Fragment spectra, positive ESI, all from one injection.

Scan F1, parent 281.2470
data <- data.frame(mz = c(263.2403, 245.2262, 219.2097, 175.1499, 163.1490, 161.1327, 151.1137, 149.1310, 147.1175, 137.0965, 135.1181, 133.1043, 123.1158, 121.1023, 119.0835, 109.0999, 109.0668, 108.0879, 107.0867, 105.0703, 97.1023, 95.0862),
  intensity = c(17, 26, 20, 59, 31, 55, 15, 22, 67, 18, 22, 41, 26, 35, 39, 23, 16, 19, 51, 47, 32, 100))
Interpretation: Ion formula C18H33O2+; adduct and structure open. A better scan would help confirm this. tR 7.4 min.

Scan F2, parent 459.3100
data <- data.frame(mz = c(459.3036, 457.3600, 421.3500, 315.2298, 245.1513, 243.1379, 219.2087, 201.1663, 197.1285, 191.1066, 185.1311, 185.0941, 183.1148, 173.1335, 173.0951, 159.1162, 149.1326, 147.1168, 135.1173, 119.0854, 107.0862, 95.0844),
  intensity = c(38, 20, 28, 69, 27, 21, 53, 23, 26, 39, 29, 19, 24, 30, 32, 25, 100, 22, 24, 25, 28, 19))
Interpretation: Ion formula C28H43O5+; adduct and structure open. A better scan would help confirm this. tR 7.3 min.

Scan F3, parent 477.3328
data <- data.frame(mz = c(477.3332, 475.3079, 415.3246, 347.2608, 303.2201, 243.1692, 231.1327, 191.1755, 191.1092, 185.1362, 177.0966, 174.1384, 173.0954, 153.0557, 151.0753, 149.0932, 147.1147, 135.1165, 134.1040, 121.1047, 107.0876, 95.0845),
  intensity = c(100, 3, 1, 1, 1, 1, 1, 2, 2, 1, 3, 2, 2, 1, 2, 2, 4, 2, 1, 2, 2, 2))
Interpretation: Tentative composition C30H46NaO3+. A better scan would help confirm this. tR 7.4 min.

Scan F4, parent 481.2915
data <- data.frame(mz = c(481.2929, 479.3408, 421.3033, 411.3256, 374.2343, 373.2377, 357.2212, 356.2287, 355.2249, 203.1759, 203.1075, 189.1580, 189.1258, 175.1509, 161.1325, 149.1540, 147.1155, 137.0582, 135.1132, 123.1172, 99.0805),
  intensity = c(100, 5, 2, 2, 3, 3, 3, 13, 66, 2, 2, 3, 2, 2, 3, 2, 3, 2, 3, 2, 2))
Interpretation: Ion C28H42NaO5+, likely [M+Na]+ of C28H42O5; structure open. Likely class: Prenol lipids. A better scan would help confirm this. Confidence 0.77. tR 7.3 min.
Structure candidates for C28H42O5 [M+Na]+, most likely first: Chaxine B, CC(C)C(C)C=CC(C)C1CCC2C(=CC(=O)OC3(C)CCC(O)CC3=O)C(=O)CCC21C (0.29) | CC(C)C(C)C=CC(C)C1CCC2C(=CC(=O)OC3CCC(C)(O)C(=O)C3)C(=O)CCC21C (0.04) | other (0.67)
Fragment ions: 161.1325 = C12H17+ | 357.2212 = C26H29O+ (C2H13NaO4 lost) | 373.2377 = C23H33O4+ (C5H9NaO lost) | 481.2929 = C28H42NaO5+ (precursor)

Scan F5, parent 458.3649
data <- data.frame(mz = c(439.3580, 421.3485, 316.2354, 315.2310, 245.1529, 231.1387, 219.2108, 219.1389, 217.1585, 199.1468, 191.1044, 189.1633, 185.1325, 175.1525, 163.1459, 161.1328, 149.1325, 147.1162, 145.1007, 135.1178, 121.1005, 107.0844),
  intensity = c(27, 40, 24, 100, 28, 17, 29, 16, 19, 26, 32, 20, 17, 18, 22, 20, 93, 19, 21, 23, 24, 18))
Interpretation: Small ions: 161.1328 C12H17+, 149.1325 C11H17+, 147.1162 C11H15+, 145.1007 C11H13+, 121.1005 C9H13+. No confident formula. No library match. tR 7.3 min.

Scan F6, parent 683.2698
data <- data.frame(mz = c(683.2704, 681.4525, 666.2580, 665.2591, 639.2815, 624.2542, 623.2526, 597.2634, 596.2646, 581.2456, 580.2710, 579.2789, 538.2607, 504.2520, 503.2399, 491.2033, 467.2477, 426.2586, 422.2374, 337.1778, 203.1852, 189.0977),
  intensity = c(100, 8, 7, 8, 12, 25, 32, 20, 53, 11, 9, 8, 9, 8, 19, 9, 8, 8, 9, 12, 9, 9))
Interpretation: Tentative composition C37H39N4O9+. Confidence 0.60. tR 7.4 min.
Fragment ions: 189.0977 = C6H13N4O3+ | 491.2033 = C24H31N2O9+ (C13H8N2 lost) | 504.2520 = C34H34NO3+ (C3H5N3O6 lost) | 538.2607 = C34H36NO5+ (C3H3N3O4 lost) | 580.2710 = C36H38NO6+ (CHN3O3 lost) | 596.2646 = C36H38NO7+ (CHN3O2 lost) | 623.2526 = C35H35N4O7+ (C2H4O2 lost) | 624.2542 = C35H36N4O7+• | 639.2815 = C36H39N4O7+ (CO2 lost) | 665.2591 = C37H37N4O8+ (H2O lost) | 683.2704 = C37H39N4O9+ (precursor)

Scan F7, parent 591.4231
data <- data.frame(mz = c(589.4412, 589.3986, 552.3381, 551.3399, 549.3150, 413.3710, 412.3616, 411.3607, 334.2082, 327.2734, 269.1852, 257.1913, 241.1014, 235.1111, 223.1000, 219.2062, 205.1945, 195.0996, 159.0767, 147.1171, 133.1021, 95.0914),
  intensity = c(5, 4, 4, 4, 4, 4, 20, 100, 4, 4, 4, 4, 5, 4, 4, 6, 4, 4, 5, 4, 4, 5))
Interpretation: Tentative composition C35H59O7+. Confidence 0.77. tR 7.3 min.
Fragment ions: 147.1171 = C11H15+ | 241.1014 = C19H13+ | 411.3607 = C29H47O+ (C6H12O6 lost)

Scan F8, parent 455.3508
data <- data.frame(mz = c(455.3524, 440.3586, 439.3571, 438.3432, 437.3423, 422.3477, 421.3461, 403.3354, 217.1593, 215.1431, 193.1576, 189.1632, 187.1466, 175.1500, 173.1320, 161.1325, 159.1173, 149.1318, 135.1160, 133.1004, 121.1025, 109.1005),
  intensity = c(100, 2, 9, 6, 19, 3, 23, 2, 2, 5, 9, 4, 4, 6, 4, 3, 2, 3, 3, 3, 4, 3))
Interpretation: Ion formula C30H47O3+; adduct and structure open. tR 7.4 min.

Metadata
Source: Atta texana
Instrument: maXis
Extract: dichloromethane-methanol (2:1)
Material: fungus garden
Method: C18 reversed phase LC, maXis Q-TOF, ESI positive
Setting: fungus garden layer C
Data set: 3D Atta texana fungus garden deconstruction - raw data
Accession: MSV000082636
